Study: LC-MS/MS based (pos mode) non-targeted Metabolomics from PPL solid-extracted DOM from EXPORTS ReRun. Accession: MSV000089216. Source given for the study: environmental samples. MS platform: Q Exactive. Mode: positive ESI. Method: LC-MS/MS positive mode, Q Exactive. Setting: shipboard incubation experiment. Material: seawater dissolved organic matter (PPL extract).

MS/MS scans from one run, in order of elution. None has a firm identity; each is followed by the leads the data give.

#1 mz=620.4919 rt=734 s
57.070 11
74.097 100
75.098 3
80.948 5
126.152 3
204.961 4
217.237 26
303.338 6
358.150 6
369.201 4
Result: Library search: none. Ranked ion formulas (unconfirmed): C34H70NO6S+ (score 0.38, explains 40%). Fragments with one fitting formula: 74.097 C4H12N+, 57.070 C4H9+.

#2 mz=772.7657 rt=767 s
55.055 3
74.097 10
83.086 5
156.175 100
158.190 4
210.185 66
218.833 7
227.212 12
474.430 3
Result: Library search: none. Formula: undetermined. Fragments with one fitting formula: 156.175 C10H22N+, 83.086 C6H11+.

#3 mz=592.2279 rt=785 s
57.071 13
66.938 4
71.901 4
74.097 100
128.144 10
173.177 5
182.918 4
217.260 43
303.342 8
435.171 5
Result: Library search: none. Formula: undetermined. Fragments with one fitting formula: 128.144 C8H18N+, 74.097 C4H12N+.

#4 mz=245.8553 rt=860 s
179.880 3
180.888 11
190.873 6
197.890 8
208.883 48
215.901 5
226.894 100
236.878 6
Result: Likely inorganic or metal-containing ion. Estimated probability 0.65.
